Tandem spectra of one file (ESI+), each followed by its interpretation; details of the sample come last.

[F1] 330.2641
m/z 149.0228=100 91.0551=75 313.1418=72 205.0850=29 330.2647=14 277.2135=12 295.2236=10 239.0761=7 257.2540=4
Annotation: Tentative composition C18H36NO4+. The call may need more than this one scan. Retention time: 11 s.

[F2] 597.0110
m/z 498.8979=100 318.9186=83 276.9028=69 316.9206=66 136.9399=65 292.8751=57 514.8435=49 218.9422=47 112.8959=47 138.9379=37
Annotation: Reads as inorganic or metal-containing ion. (p = 0.80). Retention time: 24 s.

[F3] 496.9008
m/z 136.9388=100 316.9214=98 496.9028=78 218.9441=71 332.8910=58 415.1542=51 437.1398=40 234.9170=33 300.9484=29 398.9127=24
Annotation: Reads as inorganic or metal-containing ion. (p = 0.80). Retention time: 29 s.

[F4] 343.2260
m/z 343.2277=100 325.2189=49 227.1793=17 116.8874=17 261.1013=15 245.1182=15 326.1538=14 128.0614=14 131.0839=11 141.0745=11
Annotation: Composition C22H31O3+; not identified further. This scan alone may not settle the call. Retention time: 30 s.

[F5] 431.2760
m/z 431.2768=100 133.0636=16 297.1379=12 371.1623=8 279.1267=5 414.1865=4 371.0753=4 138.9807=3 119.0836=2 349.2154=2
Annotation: Composition C24H40NaO5+; not identified further. Another ion of the same compound would help confirm this. Retention time: 31 s.

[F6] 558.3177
m/z 558.3173=100 [C26H50NNaO8P+ (precursor)] 541.3967=53 499.2459=37 [C23H41NaO8P+ (C3H9N lost)] 540.3046=28 [C26H48NNaO7P+ (H2O lost)] 233.1749=11 [C12H25O4+] 175.1309=11 117.0916=7 [C6H13O2+] 184.0695=7 59.0528=6 349.2521=6
Annotation: Tentative composition C26H50NNaO8P+. (p = 0.55). Retention time: 34 s.

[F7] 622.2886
m/z 622.2906=100 [C30H50KNO8P+ (precursor)] 563.2177=24 [C27H41KO8P+ (C3H9N lost)] 387.1824=5 453.1677=4 [C22H30O8P+] 219.1754=4 [C15H23O+] 404.2108=4 437.2027=2 432.2464=2 104.1079=2 [C5H14NO+] 396.1252=2
Annotation: Tentatively the lipid LPC 22:6;O (C30H50NO8P, [M+K]+). Another ion of the same compound would help confirm this. (p = 0.67). Retention time: 34 s.

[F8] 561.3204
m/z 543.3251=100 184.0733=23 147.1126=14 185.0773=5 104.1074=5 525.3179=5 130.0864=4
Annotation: Small ions: 147.1126 C6H15N2O2+, 104.1074 C5H14NO+. No formula scored well. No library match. Retention time: 39 s.

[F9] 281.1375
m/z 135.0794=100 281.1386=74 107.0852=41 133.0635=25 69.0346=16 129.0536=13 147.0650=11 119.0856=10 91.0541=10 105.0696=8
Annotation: Composition C15H21O5+; not identified further. Retention time: 40 s.

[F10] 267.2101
m/z 267.2112=100 [C20H27+ (precursor)] 141.0694=22 [C11H9+] 183.1193=17 169.1004=14 [C13H13+ (C7H14 lost)] 225.1656=13 [C17H21+ (C3H6 lost)] 197.1388=8 129.0700=8 [C10H9+] 155.0846=8 250.2178=5 117.0697=5 [C9H9+]
Annotation: Tentative composition C20H27+. (p = 0.70). Retention time: 45 s.

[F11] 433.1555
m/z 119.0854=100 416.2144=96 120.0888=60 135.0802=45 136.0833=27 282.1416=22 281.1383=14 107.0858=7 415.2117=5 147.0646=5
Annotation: Small ions: 119.0854 C9H11+, 107.0858 C8H11+. No formula scored well. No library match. Retention time: 46 s.

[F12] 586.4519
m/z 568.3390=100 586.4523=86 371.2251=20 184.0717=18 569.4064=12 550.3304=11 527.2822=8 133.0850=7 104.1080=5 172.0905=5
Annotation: Tentative composition C29H64NO10+. The call may need more than this one scan. Retention time: 48 s.

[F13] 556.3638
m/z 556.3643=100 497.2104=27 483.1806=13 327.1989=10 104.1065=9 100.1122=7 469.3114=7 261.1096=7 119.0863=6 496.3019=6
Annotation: Small ions: 119.0863 C9H11+, 104.1065 C5H14NO+, 100.1122 C6H14N+. No formula scored well. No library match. Retention time: 62 s.

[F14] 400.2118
m/z 233.1166=100 [C14H17O3+] 133.0640=74 [C9H9O+] 88.1121=62 400.2167=43 [C23H30NO5+ (precursor)] 383.1856=30 [C23H27O5+ (NH3 lost)] 187.1116=29 [C13H15O+] 249.1136=17 [C14H17O4+] 119.0854=14 [C9H11+] 365.2607=12 159.1194=10
Annotation: Tentative composition C23H30NO5+. (p = 0.72). Retention time: 67 s.

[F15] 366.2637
m/z 88.1123=100 [C5H14N+] 331.2647=35 366.2654=15 [C21H36NO4+ (precursor)] 349.2684=13 279.0947=8 313.2514=7 349.2954=6 348.2888=5 133.0995=5 119.0847=4 [C9H11+]
Annotation: Tentative composition C21H36NO4+. This scan alone may not settle the call. (p = 0.83). Retention time: 69 s.

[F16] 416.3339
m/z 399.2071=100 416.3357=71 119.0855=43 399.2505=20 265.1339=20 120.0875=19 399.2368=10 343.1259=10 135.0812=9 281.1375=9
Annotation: Small ions: 135.0812 C9H11O+, 119.0855 C9H11+. No formula scored well. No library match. Retention time: 69 s.

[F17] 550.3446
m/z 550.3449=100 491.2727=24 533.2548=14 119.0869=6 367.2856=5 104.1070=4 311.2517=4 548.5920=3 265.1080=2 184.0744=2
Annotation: Neutral losses: C3H9N to 491.2727. Small ions: 104.1070 C5H14NO+. No formula scored well. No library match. Retention time: 74 s.

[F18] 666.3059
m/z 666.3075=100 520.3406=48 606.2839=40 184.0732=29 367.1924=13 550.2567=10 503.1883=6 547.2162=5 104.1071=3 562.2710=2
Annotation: Neutral losses: C2H4O2 to 606.2839. Small ions: 104.1071 C5H14NO+. No formula scored well. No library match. Retention time: 77 s.

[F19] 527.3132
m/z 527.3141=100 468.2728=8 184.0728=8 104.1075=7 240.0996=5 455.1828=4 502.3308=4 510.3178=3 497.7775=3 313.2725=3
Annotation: Small ions: 104.1075 C5H14NO+. No formula scored well. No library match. Retention time: 89 s.

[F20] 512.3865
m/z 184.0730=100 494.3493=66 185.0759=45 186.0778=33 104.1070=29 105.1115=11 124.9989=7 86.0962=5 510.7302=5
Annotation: Small ions: 104.1070 C5H14NO+, 86.0962 C5H12N+. No formula scored well. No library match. Retention time: 119 s.

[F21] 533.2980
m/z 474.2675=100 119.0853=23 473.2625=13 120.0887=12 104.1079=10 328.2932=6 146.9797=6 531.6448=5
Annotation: Small ions: 119.0853 C9H11+, 104.1079 C5H14NO+. No formula scored well. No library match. Retention time: 126 s.

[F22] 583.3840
m/z 219.1740=100 [C15H23O+] 583.3853=52 [C33H51N4O5+ (precursor)] 525.3704=13 [C32H49N2O4+ (CH2N2O lost)]
Annotation: Tentative composition C33H51N4O5+. (p = 0.57). Retention time: 153 s.
Chance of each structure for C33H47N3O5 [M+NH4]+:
- 0.46 CC(C)(C)c1cc(Cn2c(=O)[nH]c(=O)n(Cc3cc(C(C)(C)C)c(O)c(C(C)(C)C)c3)c2=O)cc(C(C)(C)C)c1O
- 0.54 not listed

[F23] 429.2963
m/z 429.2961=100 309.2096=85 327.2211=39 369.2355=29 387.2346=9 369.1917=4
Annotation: Tentative composition C22H46KO5+. Another ion of the same compound would help confirm this. Some main peaks are unassigned, so the spectrum may be mixed. Retention time: 160 s.

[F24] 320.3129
m/z 107.0707=100 [C4H11O3+] 303.2915=88 [C18H39O3+ (NH3 lost)] 89.0604=32 98.9762=10 219.0160=8 57.0713=7 158.9939=7 71.0852=6 [C5H11+]
Annotation: [M+NH4]+ of C18H38O3; a weak lead is 2-(2-tetradecoxyethoxy)ethanol, CCCCCCCCCCCCCCOCCOCCO or something close to it. (p = 0.61). Retention time: 173 s.
Chance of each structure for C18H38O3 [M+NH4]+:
- 0.61 2-(2-tetradecoxyethoxy)ethanol, CCCCCCCCCCCCCCOCCOCCO
- 0.39 not listed

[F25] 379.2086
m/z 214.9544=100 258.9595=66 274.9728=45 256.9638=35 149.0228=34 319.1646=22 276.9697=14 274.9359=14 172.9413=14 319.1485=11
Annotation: Tentative composition C21H31O6+. This scan alone may not settle the call. Some main peaks are unassigned, so the spectrum may be mixed. Retention time: 180 s.

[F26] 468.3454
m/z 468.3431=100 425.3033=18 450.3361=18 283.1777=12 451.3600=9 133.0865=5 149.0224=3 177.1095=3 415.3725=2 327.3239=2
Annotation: Neutral losses: H2O to 450.3361. Small ions: 133.0865 C6H13O3+. No formula scored well. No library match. Retention time: 180 s.

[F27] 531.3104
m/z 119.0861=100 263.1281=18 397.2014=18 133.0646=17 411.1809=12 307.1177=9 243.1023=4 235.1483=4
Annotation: Tentative formulas, best first: C34H43O5+ 0.51. If C34H43O5+: fragments: 397.2014 C24H29O5+, 263.1281 C15H19O4+, 243.1023 C15H15O3+, 235.1483 C18H19+, 133.0646 C9H9O+, 119.0861 C9H11+. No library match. Retention time: 183 s.

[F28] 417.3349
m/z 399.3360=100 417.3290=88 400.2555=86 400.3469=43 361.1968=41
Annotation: Tentative composition C27H45O3+. This scan alone may not settle the call. Retention time: 199 s.

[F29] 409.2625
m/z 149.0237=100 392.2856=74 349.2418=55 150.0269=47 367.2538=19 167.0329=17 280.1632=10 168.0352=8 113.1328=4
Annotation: Neutral losses: C2H2O to 367.2538, C2H4O2 to 349.2418. No formula scored well. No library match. Retention time: 204 s.

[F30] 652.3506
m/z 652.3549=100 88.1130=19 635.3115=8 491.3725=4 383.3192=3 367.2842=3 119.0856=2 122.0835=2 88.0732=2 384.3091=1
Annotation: Small ions: 119.0856 C9H11+, 88.1130 C5H14N+. No formula scored well. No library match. Retention time: 212 s.

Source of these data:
Species: Rattus norvegicus
Method: reversed phase LC-QTOF
Material: plasma
Treatment: caloric restriction 40%
Time: 52 weeks of diet
Feeding state: Fast
Genotype: low capacity runner
Dataset: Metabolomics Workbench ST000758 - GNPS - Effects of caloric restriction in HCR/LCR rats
